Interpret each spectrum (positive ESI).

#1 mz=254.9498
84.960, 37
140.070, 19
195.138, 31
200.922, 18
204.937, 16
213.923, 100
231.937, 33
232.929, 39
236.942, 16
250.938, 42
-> Likely iron adduct ion: FeC4H9NO6S+. (p = 0.88). RT = 0.6 min

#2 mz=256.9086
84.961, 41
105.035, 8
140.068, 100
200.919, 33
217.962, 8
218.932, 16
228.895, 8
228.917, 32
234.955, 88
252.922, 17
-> Likely inorganic or metal-containing ion. (p = 0.80). RT = 0.8 min

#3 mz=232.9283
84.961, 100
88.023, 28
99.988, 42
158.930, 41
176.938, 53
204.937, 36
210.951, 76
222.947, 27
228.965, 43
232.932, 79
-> Likely inorganic or metal-containing ion. (p = 0.80). RT = 0.9 min

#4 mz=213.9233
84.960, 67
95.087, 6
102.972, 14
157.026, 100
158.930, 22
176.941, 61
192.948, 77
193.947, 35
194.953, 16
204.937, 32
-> Likely inorganic or metal-containing ion. (p = 0.80). RT = 1.0 min

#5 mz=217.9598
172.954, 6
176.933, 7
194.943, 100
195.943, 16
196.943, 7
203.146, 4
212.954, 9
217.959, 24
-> Likely inorganic or metal-containing ion. (p = 0.80). RT = 1.7 min

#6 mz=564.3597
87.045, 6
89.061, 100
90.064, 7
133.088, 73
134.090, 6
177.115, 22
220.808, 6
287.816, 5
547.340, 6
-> Ion formula probably C24H54NO13+. This ion alone may not settle the call. Some main peaks are unassigned, so the spectrum may be mixed. RT = 2.4 min

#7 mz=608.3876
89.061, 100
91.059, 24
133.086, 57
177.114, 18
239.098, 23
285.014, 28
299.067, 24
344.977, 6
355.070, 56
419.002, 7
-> Ion formula C26H58NO14+; adduct and structure open. This scan alone may not settle the call. RT = 2.5 min

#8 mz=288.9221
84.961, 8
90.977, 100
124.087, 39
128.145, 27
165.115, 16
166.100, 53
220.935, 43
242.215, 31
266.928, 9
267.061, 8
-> Likely inorganic or metal-containing ion. (p = 0.80). RT = 3.0 min

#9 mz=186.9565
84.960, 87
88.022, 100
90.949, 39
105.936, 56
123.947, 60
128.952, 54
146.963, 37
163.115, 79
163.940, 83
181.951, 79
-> Likely inorganic or metal-containing ion. This scan alone may not settle the call. (p = 0.78). RT = 3.1 min

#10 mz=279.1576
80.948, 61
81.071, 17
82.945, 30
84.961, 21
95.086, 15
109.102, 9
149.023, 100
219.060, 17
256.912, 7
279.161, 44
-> By mass alone: 95.086 C7H11+. RT = 4.3 min

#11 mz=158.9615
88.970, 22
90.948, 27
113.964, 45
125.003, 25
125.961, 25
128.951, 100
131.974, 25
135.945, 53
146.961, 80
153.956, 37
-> Likely inorganic or metal-containing ion. (p = 0.80). RT = 4.5 min

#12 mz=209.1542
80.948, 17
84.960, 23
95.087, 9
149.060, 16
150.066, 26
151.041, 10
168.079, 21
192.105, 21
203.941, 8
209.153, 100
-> Ion formula probably C13H21O2+. This spectrum alone may not be enough to confirm it. Some main peaks are unassigned, so the spectrum may be mixed. RT = 4.5 min

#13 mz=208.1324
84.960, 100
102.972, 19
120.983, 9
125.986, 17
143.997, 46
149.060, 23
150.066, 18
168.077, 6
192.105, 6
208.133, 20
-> Ion formula probably C12H18NO2+. Some main peaks are unassigned, so the spectrum may be mixed. RT = 4.6 min

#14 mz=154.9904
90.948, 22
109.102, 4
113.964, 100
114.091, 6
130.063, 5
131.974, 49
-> Likely inorganic or metal-containing ion. (p = 0.80). RT = 4.6 min

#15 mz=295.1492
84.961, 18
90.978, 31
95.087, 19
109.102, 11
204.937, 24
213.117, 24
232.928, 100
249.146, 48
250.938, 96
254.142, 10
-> By mass alone: 109.102 C8H13+. RT = 4.7 min

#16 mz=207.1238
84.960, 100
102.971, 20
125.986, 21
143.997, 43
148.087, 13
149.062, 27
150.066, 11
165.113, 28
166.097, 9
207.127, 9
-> Ion formula probably C10H15N4O+. This spectrum alone may not be enough to confirm it. Some main peaks are unassigned, so the spectrum may be mixed. RT = 4.7 min

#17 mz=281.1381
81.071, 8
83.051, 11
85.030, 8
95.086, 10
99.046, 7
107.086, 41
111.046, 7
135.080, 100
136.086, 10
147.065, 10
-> Ion formula probably C15H21O5+. Possibly formed in the source. (p = 0.77). RT = 4.8 min.
Fragment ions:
- 95.086: C7H11+ (loss of C8H10O5)
- 107.086: C8H11+ (loss of C7H10O5)
- 135.080: C9H11O+ (loss of C6H10O4)
- 147.065: C6H11O4+ (loss of C9H10O)

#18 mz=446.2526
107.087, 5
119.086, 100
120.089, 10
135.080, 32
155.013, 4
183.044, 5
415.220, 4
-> Ion C25H36NO6+, likely [M+NH4]+ of C25H32O6; structure open. (p = 0.88). RT = 4.8 min.
Chance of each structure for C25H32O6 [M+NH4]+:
- Cc1ccc(C2OC(C(O)CO)C3OC(c4ccc(C)c(C)c4)OC(C)C3O2)cc1C, p=13%
- Cc1ccc(C2OC3COC(c4ccc(C(C)C)cc4)OC3C(C(O)CO)O2)cc1C, p=9%
- Cc1ccc(C2OCC3OC(c4ccc(C(C)C)cc4)OC(C(O)CO)C3O2)cc1C, p=5%
- something else, p=73%
Fragment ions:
- 119.086: C9H11+
- 135.080: C9H11O+
- 183.044: C12H7O2+

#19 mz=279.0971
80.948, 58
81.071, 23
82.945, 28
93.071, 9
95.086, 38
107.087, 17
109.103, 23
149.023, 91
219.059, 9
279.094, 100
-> By mass alone: 95.086 C7H11+. RT = 4.9 min

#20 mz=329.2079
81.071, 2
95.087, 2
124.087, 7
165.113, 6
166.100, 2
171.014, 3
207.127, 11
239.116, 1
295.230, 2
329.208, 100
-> By mass alone: 124.087 C6H10N3+. RT = 5.1 min

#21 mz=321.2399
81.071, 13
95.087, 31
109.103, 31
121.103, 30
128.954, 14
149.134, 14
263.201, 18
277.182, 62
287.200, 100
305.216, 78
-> By mass alone: 81.071 C6H9+. RT = 5.1 min

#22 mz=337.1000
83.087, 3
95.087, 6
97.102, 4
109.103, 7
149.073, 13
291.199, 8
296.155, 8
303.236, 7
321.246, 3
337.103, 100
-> By mass alone: 97.102 C7H13+, 83.087 C6H11+. RT = 5.3 min

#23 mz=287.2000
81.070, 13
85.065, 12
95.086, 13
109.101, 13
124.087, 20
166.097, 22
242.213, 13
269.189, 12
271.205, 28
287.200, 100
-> Neutral losses: H2O to 269.189. By mass alone: 124.087 C6H10N3+, 109.101 C8H13+, 95.086 C7H11+, 85.065 C5H9O+, 81.070 C6H9+. RT = 5.3 min

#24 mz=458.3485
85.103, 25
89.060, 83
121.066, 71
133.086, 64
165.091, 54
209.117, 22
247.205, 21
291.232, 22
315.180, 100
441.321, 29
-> [M+NH4]+ of C25H44O6; a weak lead is CCCCCCCCCc1ccc(OCCOCCOCCOCCOCCO)cc1 or something close to it. Class: Benzene and substituted derivatives. (p = 0.51). RT = 5.4 min.
Chance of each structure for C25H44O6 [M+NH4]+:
- CCCCCCC(C)(C)c1ccc(OCCOCCOCCOCCOCCO)cc1, p=28%
- CCCCCCCCCc1ccc(OCCOCCOCCOCCOCCO)cc1, p=14%
- something else, p=58%
Fragment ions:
- 165.091: C10H13O2+
- 209.117: C12H17O3+
- 247.205: C17H27O+
- 315.180: C16H27O6+ (loss of C9H21N)
- 441.321: C25H45O6+ (loss of NH3)

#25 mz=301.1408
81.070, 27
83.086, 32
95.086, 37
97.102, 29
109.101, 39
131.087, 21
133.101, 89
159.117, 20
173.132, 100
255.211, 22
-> By mass alone: 173.132 C13H17+, 159.117 C12H15+, 133.101 C10H13+, 109.101 C8H13+, 97.102 C7H13+, 95.086 C7H11+, 83.086 C6H11+, 81.070 C6H9+. RT = 5.4 min

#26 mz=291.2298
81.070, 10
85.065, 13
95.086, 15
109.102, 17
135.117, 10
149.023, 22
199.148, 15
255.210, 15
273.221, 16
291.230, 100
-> Neutral losses: H2O to 273.221, 2 H2O to 255.210. By mass alone: 109.102 C8H13+, 95.086 C7H11+, 85.065 C5H9O+, 81.070 C6H9+. RT = 5.5 min

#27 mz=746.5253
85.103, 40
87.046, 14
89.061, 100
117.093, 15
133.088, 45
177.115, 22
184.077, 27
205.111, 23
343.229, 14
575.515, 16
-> Ion formula probably C36H76NO14+. This spectrum alone may not be enough to confirm it. Some main peaks are unassigned, so the spectrum may be mixed. RT = 5.5 min

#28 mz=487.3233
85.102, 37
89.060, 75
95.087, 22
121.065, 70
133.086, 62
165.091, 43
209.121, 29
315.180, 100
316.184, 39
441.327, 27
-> Ion C24H48NaO8+, likely [M+Na]+ of C24H48O8; structure open. Class: Carboxylic acids and derivatives. This ion alone may not settle the call. (p = 0.79). RT = 5.5 min.
Fragment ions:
- 85.102: C6H13+
- 89.060: C4H9O2+
- 121.065: C8H9O+
- 133.086: C6H13O3+
- 165.091: C10H13O2+
- 315.180: C14H28NaO6+ (loss of C10H20O2)

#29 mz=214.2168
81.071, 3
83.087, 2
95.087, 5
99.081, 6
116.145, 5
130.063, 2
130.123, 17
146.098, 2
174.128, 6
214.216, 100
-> Ion C13H28NO+, likely [M+H]+ of C13H27NO; structure open. (p = 0.75). RT = 5.6 min.
Fragment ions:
- 83.087: C6H11+ (loss of C7H17NO)
- 99.081: C6H11O+ (loss of C7H17N)
- 130.123: C7H16NO+ (loss of C6H12)
- 214.216: C13H28NO+ (precursor)

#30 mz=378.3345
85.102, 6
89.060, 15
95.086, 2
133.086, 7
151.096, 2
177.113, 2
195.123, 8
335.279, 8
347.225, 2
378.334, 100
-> Ion C22H45NNaO2+, likely [M+Na]+ of C22H45NO2; structure open. This ion alone may not settle the call. (p = 0.84). RT = 5.6 min.
Fragment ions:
- 85.102: C6H13+
- 95.086: C7H11+
- 378.334: C22H45NNaO2+ (precursor)

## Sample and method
MS platform: Q Exactive
Run type: blank
Dataset: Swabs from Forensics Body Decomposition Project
Tags: Corpse, Swab, Decomposition
MassIVE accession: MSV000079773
